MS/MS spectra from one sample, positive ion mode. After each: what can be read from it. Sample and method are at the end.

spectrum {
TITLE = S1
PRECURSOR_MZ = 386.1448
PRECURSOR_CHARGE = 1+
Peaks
351.1096 | 100
369.1198 | 65
333.0978 | 54 [C17H17O7+ (loss of 2 H2O + NH3)]
305.1031 | 52 [C16H17O6+ (loss of CH7NO3)]
99.0443 | 44 [C5H7O2+]
85.0286 | 43 [C4H5O2+]
287.0918 | 40 [C16H15O5+ (loss of CH9NO4)]
111.0442 | 40 [C6H7O2+]
323.1155 | 36
259.0971 | 35 [C15H15O4+]
87.0442 | 33 [C4H7O2+]
155.0342 | 31 [C7H7O4+]
159.0656 | 30 [C7H11O4+]
333.1342 | 28
351.1454 | 27
127.0393 | 24 [C6H7O3+]
97.0286 | 24 [C5H5O2+]
351.0710 | 23
83.0495 | 22 [C5H7O+]
315.0869 | 22 [C17H15O6+ (loss of H9NO3)]
141.0551 | 21 [C7H9O3+]
315.1238 | 19
231.1016 | 19 [C14H15O3+]
101.0597 | 18 [C5H9O2+]
243.1025 | 18 [C15H15O3+]
215.1071 | 18 [C14H15O2+]
368.1344 | 18 [C17H22NO8+ (loss of H2O)]
245.0806 | 18 [C14H13O4+]
277.1079 | 17 [C15H17O5+]
287.1281 | 17
113.0600 | 16 [C6H9O2+]
288.1587 | 15
201.0911 | 15 [C13H13O2+]
241.0863 | 15 [C15H13O3+]
305.1393 | 15
386.1451 | 14 [precursor]
}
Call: Likely formula C17H20O9 ([M+NH4]+, ion C17H24NO9+). RT = 143 s

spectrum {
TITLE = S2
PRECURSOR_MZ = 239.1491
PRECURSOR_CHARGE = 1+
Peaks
89.0599 | 100 [C4H9O2+ (piece *CCOCCO)]
133.0862 | 45
221.1290 | 10
221.0930 | 8
203.1189 | 4
151.0969 | 3
177.1133 | 3
193.0978 | 3
165.1027 | 3
194.0808 | 2
175.1241 | 2
193.1349 | 2
195.1253 | 2
}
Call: [M+H]+ of C10H22O6, probably pentaethylene glycol, OCCOCCOCCOCCOCCO. Likely class: Organooxygen compounds. RT = 129 s.
Candidates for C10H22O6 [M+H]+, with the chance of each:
pentaethylene glycol, OCCOCCOCCOCCOCCO, p=0.78
none of these, p=0.22

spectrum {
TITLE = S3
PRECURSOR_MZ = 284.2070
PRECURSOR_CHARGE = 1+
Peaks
239.1496 | 100 [C10H23O6+ (loss of C2H7N)]
89.0599 | 65 [C4H9O2+]
133.0862 | 58
266.1030 | 24
266.1756 | 21
267.1344 | 17
220.0969 | 14
266.1408 | 11
238.1066 | 11
248.0913 | 10
135.1018 | 10 [C6H15O3+]
185.1289 | 9
177.1129 | 9
103.0391 | 9 [C4H7O3+]
266.0644 | 7
267.0876 | 7
249.0748 | 7
248.1283 | 6
224.0905 | 6
151.0966 | 6 [C6H15O4+]
206.0809 | 6
141.1026 | 6
177.0912 | 5
221.0814 | 5
87.0443 | 5 [C4H7O2+]
100.0759 | 5
222.1122 | 5
161.0958 | 5
178.0858 | 5
192.1013 | 4
149.0960 | 4 [C10H13O+]
97.0285 | 4 [C5H5O2+]
195.1242 | 4
203.0719 | 4
111.0443 | 4
110.0602 | 4
}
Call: Likely formula C12H26O6 ([M+NH4]+, ion C12H30NO6+). Likely class: Organooxygen compounds. RT = 139 s.
Candidates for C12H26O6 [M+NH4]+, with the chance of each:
3,6,9,12,15-Pentaoxaheptadecan-1-ol, CCOCCOCCOCCOCCOCCO, p=0.41
none of these, p=0.59

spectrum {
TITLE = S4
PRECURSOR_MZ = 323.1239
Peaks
323.1248 | 100 [precursor]
305.1136 | 47 [C15H17N2O5+ (loss of H2O)]
305.1503 | 25
166.0979 | 18
277.1186 | 18 [C14H17N2O4+ (loss of CH2O2)]
195.0652 | 17 [C10H11O4+]
288.0624 | 17
190.0865 | 16 [C11H12NO2+]
287.1023 | 12 [C15H15N2O4+ (loss of 2 H2O)]
291.0979 | 11 [C14H15N2O5+ (loss of CH4O)]
138.0552 | 10 [C7H8NO2+]
261.1237 | 10 [C14H17N2O3+ (loss of CH2O3)]
306.0993 | 10
306.1443 | 10
263.1041 | 8
192.0776 | 8 [C11H12O3+•]
260.0921 | 6 [C14H14NO4+ (loss of CH5NO2)]
162.0911 | 6 [C10H12NO+]
259.1058 | 6 [C11H17NO6+•]
279.1342 | 6 [C14H19N2O4+ (loss of CO2)]
233.1289 | 6 [C13H17N2O2+ (loss of C2H2O4)]
158.0820 | 5 [C7H12NO3+]
210.0883 | 5 [C11H14O4+•]
124.0760 | 5 [C7H10NO+]
234.1124 | 5 [C13H16NO3+ (loss of C2H3NO3)]
273.0871 | 5 [C14H13N2O4+ (loss of CH6O2)]
242.0585 | 5 [C14H10O4+•]
173.0599 | 5 [C11H9O2+]
291.1336 | 5
220.0382 | 5
149.0600 | 5 [C9H9O2+]
152.0704 | 4 [C8H10NO2+]
119.0855 | 4 [C9H11+]
168.0650 | 4 [C8H10NO3+]
278.0992 | 4
216.1028 | 4 [C13H14NO2+]
}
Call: Likely formula C15H18N2O6 ([M+H]+, ion C15H19N2O6+). RT = 136 s

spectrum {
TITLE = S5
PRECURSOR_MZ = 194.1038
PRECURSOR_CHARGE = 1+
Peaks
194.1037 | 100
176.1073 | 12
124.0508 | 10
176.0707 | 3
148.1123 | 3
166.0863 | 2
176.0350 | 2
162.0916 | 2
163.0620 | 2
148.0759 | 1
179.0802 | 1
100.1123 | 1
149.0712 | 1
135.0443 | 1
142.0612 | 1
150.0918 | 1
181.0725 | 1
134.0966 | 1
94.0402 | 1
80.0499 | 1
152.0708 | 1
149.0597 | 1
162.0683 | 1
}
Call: Likely formula C8H11N5O ([M+H]+, ion C8H12N5O+). RT = 126 s

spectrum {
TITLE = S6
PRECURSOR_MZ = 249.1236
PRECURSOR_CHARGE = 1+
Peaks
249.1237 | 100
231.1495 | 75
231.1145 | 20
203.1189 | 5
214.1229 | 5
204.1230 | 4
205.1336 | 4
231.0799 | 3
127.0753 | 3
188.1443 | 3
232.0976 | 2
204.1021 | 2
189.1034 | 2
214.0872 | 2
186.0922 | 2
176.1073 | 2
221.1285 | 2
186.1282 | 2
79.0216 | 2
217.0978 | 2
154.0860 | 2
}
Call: Ion formula probably C13H17N2O3+. RT = 138 s

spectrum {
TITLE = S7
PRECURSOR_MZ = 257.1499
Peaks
257.1495 | 100 [precursor]
240.1527 | 14
89.0599 | 11 [C4H9O2+]
134.0894 | 8
90.0632 | 7
133.0862 | 5
116.0707 | 4 [C5H10NO2+]
154.0864 | 4 [C8H12NO2+]
140.0707 | 3 [C7H10NO2+]
240.0871 | 3
130.0863 | 3 [C6H12NO2+]
194.0809 | 3 [C10H12NO3+ (loss of C2H9NO)]
119.0857 | 2 [C9H11+]
123.0807 | 2 [C8H11O+]
107.0855 | 2 [C8H11+]
212.0916 | 2 [C10H14NO4+ (loss of C2H7N)]
213.1401 | 2
137.0962 | 2 [C9H13O+]
193.0842 | 2
152.0708 | 2 [C8H10NO2+]
94.0653 | 2 [C6H8N+]
151.0760 | 2 [C9H11O2+]
240.1239 | 2 [C12H18NO4+ (loss of NH3)]
161.0963 | 2 [C11H13O+ (loss of CH8N2O3)]
149.0963 | 2 [C10H13O+]
175.0755 | 2 [C11H11O2+ (loss of CH10N2O2)]
83.0493 | 2 [C5H7O+]
137.0601 | 2 [C8H9O2+]
114.0553 | 2 [C5H8NO2+]
193.0487 | 2
105.0700 | 2 [C8H9+]
221.1154 | 2
124.0757 | 2 [C7H10NO+]
221.0799 | 2
95.0494 | 2 [C6H7O+]
133.1014 | 1
}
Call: Ion formula C12H21N2O4+; adduct and structure open. This scan alone may not settle the call. RT = 133 s

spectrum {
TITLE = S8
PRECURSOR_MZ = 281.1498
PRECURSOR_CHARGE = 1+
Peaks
281.1505 | 100 [precursor]
263.1396 | 21 [C14H19N2O3+ (loss of H2O)]
263.1036 | 11
245.1293 | 9 [C14H17N2O2+ (loss of 2 H2O)]
193.1341 | 6 [C11H17N2O+ (loss of C3H4O3)]
264.1243 | 6 [C14H18NO4+ (loss of NH3)]
136.0621 | 6
162.0415 | 5
124.0759 | 4 [C7H10NO+]
237.1240 | 4 [C12H17N2O3+ (loss of C2H4O)]
235.1097 | 4
163.0869 | 4 [C9H11N2O+]
219.1493 | 3 [C13H19N2O+ (loss of CH2O3)]
221.0939 | 3
207.1142 | 3
235.1443 | 3 [C13H19N2O2+ (loss of CH2O2)]
264.0879 | 3
219.1142 | 3
179.1188 | 2 [C10H15N2O+]
217.1355 | 2
245.0942 | 2
236.0910 | 2
192.1023 | 2 [C11H14NO2+ (loss of C3H7NO2)]
218.1181 | 2 [C13H16NO2+ (loss of CH5NO2)]
218.0823 | 2 [C12H12NO3+ (loss of C2H9NO)]
176.1073 | 2 [C11H14NO+]
217.0975 | 2 [C12H13N2O2+ (loss of C2H8O2)]
236.1276 | 2 [C13H18NO3+ (loss of CH3NO)]
249.1235 | 2 [C13H17N2O3+ (loss of CH4O)]
194.1174 | 1 [C11H16NO2+ (loss of C3H5NO2)]
181.0978 | 1 [C9H13N2O2+]
140.0706 | 1 [C7H10NO2+]
178.0857 | 1 [C10H12NO2+]
246.1125 | 1 [C14H16NO3+ (loss of H2O + NH3)]
110.0602 | 1 [C6H8NO+]
263.0656 | 1
}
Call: Ion formula C14H21N2O4+; adduct and structure open. This scan alone may not settle the call. RT = 129 s

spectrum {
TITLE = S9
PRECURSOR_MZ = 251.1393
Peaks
251.1403 | 100 [precursor]
233.1289 | 26 [C13H17N2O2+ (loss of H2O)]
233.0926 | 16
215.1187 | 6 [C13H15N2O+ (loss of 2 H2O)]
146.0602 | 6 [C9H8NO+]
205.1350 | 6
206.1177 | 6 [C12H16NO2+ (loss of CH3NO)]
234.1120 | 5 [C13H16NO3+ (loss of NH3)]
205.0995 | 4
234.0775 | 4
206.0814 | 3 [C11H12NO3+ (loss of C2H7N)]
207.1136 | 3 [C11H15N2O2+ (loss of C2H4O)]
178.0865 | 3 [C10H12NO2+ (loss of C3H7NO)]
95.0492 | 3 [C6H7O+]
191.0829 | 3
223.1445 | 3 [C12H19N2O2+ (loss of CO)]
219.1116 | 3
189.1389 | 2 [C12H17N2+ (loss of CH2O3)]
188.1077 | 2 [C12H14NO+ (loss of CH5NO2)]
138.1026 | 2
192.1017 | 2 [C11H14NO2+ (loss of C2H5NO)]
107.0856 | 2 [C8H11+]
135.0806 | 2
124.0759 | 2 [C7H10NO+]
138.0549 | 2 [C7H8NO2+]
233.0548 | 2
223.1094 | 2
139.0757 | 2 [C8H11O2+]
162.0914 | 2 [C10H12NO+ (loss of C3H7NO2)]
190.1228 | 2 [C12H16NO+ (loss of CH3NO2)]
99.0440 | 2 [C5H7O2+]
83.0496 | 2 [C5H7O+]
153.0910 | 2 [C9H13O2+ (loss of C4H6N2O)]
219.0774 | 2
215.0818 | 2
111.0442 | 2 [C6H7O2+]
}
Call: Likely formula C13H18N2O3 ([M+H]+, ion C13H19N2O3+). RT = 130 s

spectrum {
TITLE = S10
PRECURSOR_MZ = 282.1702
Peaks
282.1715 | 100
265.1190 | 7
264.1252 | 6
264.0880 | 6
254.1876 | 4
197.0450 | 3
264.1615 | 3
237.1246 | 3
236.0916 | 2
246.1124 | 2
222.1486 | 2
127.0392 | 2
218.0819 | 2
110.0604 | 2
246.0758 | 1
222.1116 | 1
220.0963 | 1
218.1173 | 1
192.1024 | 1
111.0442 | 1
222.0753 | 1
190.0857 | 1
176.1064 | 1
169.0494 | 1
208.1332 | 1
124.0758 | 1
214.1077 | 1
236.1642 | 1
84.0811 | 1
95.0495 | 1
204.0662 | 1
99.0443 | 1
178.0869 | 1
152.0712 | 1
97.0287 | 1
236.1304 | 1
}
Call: Likely formula C15H23NO4 ([M+H]+, ion C15H24NO4+). RT = 136 s

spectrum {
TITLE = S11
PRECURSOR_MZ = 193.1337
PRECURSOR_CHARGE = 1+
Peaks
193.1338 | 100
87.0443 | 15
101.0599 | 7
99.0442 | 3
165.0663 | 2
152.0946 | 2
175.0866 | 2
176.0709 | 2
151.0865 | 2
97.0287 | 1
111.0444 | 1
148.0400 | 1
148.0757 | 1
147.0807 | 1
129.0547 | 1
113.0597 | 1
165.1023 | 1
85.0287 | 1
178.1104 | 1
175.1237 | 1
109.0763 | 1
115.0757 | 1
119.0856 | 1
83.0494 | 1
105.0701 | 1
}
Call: Ion formula probably C11H17N2O+. RT = 144 s

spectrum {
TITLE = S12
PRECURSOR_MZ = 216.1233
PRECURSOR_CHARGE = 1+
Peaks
216.1229 | 100 [precursor]
198.0762 | 15
154.1229 | 11 [C9H16NO+ (loss of CH2O3)]
170.0813 | 9 [C8H12NO3+ (loss of C2H6O)]
156.1021 | 7 [C8H14NO2+ (loss of C2H4O2)]
198.1125 | 6 [C10H16NO3+ (loss of H2O)]
142.0863 | 6 [C7H12NO2+ (loss of C3H6O2)]
98.0603 | 6 [C5H8NO+]
181.0862 | 6 [C10H13O3+ (loss of H2O + NH3)]
111.0442 | 5 [C6H7O2+]
140.0707 | 5 [C7H10NO2+ (loss of C3H8O2)]
156.0654 | 5 [C7H10NO3+ (loss of C3H8O)]
83.0494 | 5 [C5H7O+]
124.0760 | 4 [C7H10NO+ (loss of C3H8O3)]
125.0599 | 4 [C7H9O2+ (loss of C3H9NO2)]
184.0975 | 4 [C9H14NO3+ (loss of CH4O)]
100.0757 | 4 [C5H10NO+]
199.0977 | 4 [C10H15O4+ (loss of NH3)]
138.0913 | 4 [C8H12NO+ (loss of C2H6O3)]
113.0599 | 3 [C6H9O2+]
129.0548 | 3 [C6H9O3+ (loss of C4H9NO)]
112.0760 | 3 [C6H10NO+]
139.0757 | 3 [C8H11O2+ (loss of C2H7NO2)]
110.0605 | 3 [C6H8NO+]
128.0709 | 3 [C6H10NO2+ (loss of C4H8O2)]
184.0608 | 3
85.0650 | 3 [C5H9O+]
138.0550 | 3 [C7H8NO2+ (loss of C3H10O2)]
163.0758 | 3 [C10H11O2+ (loss of 2 H2O + NH3)]
152.0701 | 3 [C8H10NO2+ (loss of C2H8O2)]
154.0865 | 2 [C8H12NO2+ (loss of C2H6O2)]
180.1006 | 2
170.1180 | 2 [C9H16NO2+ (loss of CH2O2)]
153.0547 | 2 [C8H9O3+ (loss of C2H9NO)]
121.0651 | 2 [C8H9O+ (loss of C2H9NO3)]
130.0865 | 2 [C6H12NO2+ (loss of C4H6O2)]
}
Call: Likely formula C10H17NO4 ([M+H]+, ion C10H18NO4+). RT = 131 s

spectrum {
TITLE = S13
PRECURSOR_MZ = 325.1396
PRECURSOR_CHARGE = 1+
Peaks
325.1404 | 100 [precursor]
307.1295 | 46 [C15H19N2O5+ (loss of H2O)]
289.1186 | 23 [C15H17N2O4+ (loss of 2 H2O)]
308.1115 | 17
307.0929 | 10
279.1342 | 9 [C14H19N2O4+ (loss of CH2O2)]
262.1072 | 8 [C14H16NO4+ (loss of CH5NO2)]
261.1236 | 7 [C14H17N2O3+ (loss of CH2O2 + H2O)]
290.1005 | 6
293.1140 | 5 [C14H17N2O5+ (loss of CH4O)]
265.1186 | 5 [C13H17N2O4+ (loss of C2H4O2)]
280.1168 | 5
237.0886 | 4
263.1397 | 4 [C14H19N2O3+ (loss of CH2O3)]
124.0760 | 4 [C7H10NO+]
218.1185 | 4 [C13H16NO2+]
279.0978 | 3 [C13H15N2O5+ (loss of C2H6O)]
110.0605 | 3 [C6H8NO+]
246.1131 | 3 [C14H16NO3+ (loss of CH5NO3)]
263.1057 | 3
173.0961 | 3 [C12H13O+]
264.1227 | 3 [C14H18NO4+ (loss of CH3NO2)]
244.0971 | 3 [C14H14NO3+ (loss of CH7NO3)]
220.0977 | 3 [C12H14NO3+]
218.0815 | 3 [C12H12NO3+]
281.1509 | 3 [C14H21N2O4+ (loss of CO2)]
307.1649 | 3
140.0707 | 3 [C7H10NO2+]
201.0912 | 2 [C13H13O2+]
275.1034 | 2 [C14H15N2O4+ (loss of CH6O2)]
192.1024 | 2 [C11H14NO2+]
152.0708 | 2 [C8H10NO2+]
247.1080 | 2 [C13H15N2O3+ (loss of C2H6O3)]
216.1028 | 2 [C13H14NO2+]
234.1127 | 2 [C13H16NO3+ (loss of C2H5NO3)]
176.0707 | 2 [C10H10NO2+]
}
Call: Likely formula C15H20N2O6 ([M+H]+, ion C15H21N2O6+). RT = 121 s

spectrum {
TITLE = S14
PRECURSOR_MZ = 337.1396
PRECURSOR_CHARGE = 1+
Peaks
337.1401 | 100 [precursor]
319.1295 | 33 [C16H19N2O5+ (loss of H2O)]
320.1164 | 10
319.0919 | 8
291.1337 | 8 [C15H19N2O4+ (loss of CH2O2)]
301.1180 | 8 [C16H17N2O4+ (loss of 2 H2O)]
275.1392 | 7 [C15H19N2O3+ (loss of CH2O3)]
305.1134 | 6 [C15H17N2O5+ (loss of CH4O)]
273.1226 | 5
293.1488 | 5
277.1186 | 5 [C14H17N2O4+ (loss of C2H4O2)]
319.1660 | 5
302.1027 | 5 [C16H16NO5+ (loss of H2O + NH3)]
274.1060 | 4
99.0439 | 4 [C5H7O2+]
164.0706 | 4 [C9H10NO2+]
85.0286 | 4 [C4H5O2+]
83.0496 | 4 [C5H7O+]
320.1577 | 3
110.0602 | 3 [C6H8NO+]
113.0601 | 3 [C6H9O2+]
124.0759 | 3 [C7H10NO+]
87.0442 | 3 [C4H7O2+]
231.1124 | 3 [C13H15N2O2+]
136.0755 | 3 [C8H10NO+]
259.1061 | 3
168.0656 | 3 [C8H10NO3+]
291.0969 | 3
309.1446 | 3 [C15H21N2O5+ (loss of CO)]
111.0441 | 2 [C6H7O2+]
275.1021 | 2 [C14H15N2O4+ (loss of C2H6O2)]
232.0977 | 2 [C13H14NO3+]
263.1030 | 2 [C13H15N2O4+ (loss of C3H6O2)]
182.0813 | 2 [C9H12NO3+]
109.0648 | 2 [C7H9O+]
152.0710 | 2 [C8H10NO2+]
}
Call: Likely formula C16H20N2O6 ([M+H]+, ion C16H21N2O6+). RT = 138 s

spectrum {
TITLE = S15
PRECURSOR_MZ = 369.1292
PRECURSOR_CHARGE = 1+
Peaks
351.1186 | 100 [C16H19N2O7+ (loss of H2O)]
369.1287 | 96 [precursor]
333.1075 | 33
352.1010 | 29
159.0656 | 27 [C7H11O4+]
352.1482 | 22
85.0286 | 22 [C4H5O2+]
334.0941 | 22
323.1232 | 19
305.1130 | 16 [C15H17N2O5+ (loss of CH2O2 + H2O)]
307.1291 | 15 [C15H19N2O5+ (loss of CH2O3)]
351.1562 | 15
319.0948 | 14
291.0967 | 14
334.1355 | 14
97.0287 | 13 [C5H5O2+]
306.0984 | 12 [C15H16NO6+ (loss of CH5NO2)]
260.0924 | 11 [C14H14NO4+]
287.0955 | 10
275.1037 | 10 [C14H15N2O4+ (loss of C2H6O4)]
289.1177 | 9
261.1237 | 9 [C14H17N2O3+]
262.1075 | 9 [C14H16NO4+]
99.0442 | 9 [C5H7O2+]
127.0393 | 8 [C6H7O3+]
216.1028 | 8 [C13H14NO2+]
306.1375 | 8
83.0493 | 8 [C5H7O+]
217.0864 | 8 [C13H13O3+]
309.1097 | 8
150.0549 | 8 [C8H8NO2+]
152.0712 | 7 [C8H10NO2+]
288.0876 | 7 [C15H14NO5+ (loss of CH7NO3)]
263.1022 | 7 [C13H15N2O4+]
273.0864 | 7 [C14H13N2O4+ (loss of C2H8O4)]
337.1036 | 7 [C15H17N2O7+ (loss of CH4O)]
}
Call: Likely formula C16H20N2O8 ([M+H]+, ion C16H21N2O8+). This scan alone may not settle the call. RT = 120 s

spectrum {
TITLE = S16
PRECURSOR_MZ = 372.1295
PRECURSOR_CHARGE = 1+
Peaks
337.0936 | 100
355.1055 | 70
337.1300 | 56
145.0498 | 55 [C6H9O4+]
319.1187 | 52
85.0287 | 49 [C4H5O2+]
319.0819 | 46 [C16H15O7+ (loss of 2 H2O + NH3)]
291.0874 | 45 [C15H15O6+ (loss of CH7NO3)]
177.0765 | 45 [C7H13O5+]
87.0443 | 44 [C4H7O2+]
309.0988 | 42
127.0391 | 42 [C6H7O3+]
355.1422 | 41
273.1122 | 37
159.0654 | 36 [C7H11O4+]
99.0442 | 29 [C5H7O2+]
273.0766 | 29 [C15H13O5+ (loss of CH9NO4)]
245.0811 | 29 [C14H13O4+]
301.1075 | 28
141.0548 | 27 [C7H9O3+]
354.1141 | 27
101.0597 | 26 [C5H9O2+]
111.0444 | 26 [C6H7O2+]
291.1237 | 25
245.1176 | 25 [C15H17O3+]
97.0286 | 23 [C5H5O2+]
336.1094 | 22
201.0912 | 21 [C13H13O2+]
263.0924 | 19 [C14H15O5+]
129.0548 | 18 [C6H9O3+]
217.0862 | 18 [C13H13O3+]
173.0965 | 17 [C12H13O+]
109.0285 | 16 [C6H5O2+]
372.1302 | 16 [precursor]
113.0598 | 15 [C6H9O2+]
229.0868 | 15 [C14H13O3+]
}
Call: Ion formula C16H22NO9+; adduct and structure open. RT = 131 s

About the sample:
Source given for the study: Ocean Environmental Samples
Mass spectrometer: Q Exactive
Sample metadata: method: Q Exactive
Data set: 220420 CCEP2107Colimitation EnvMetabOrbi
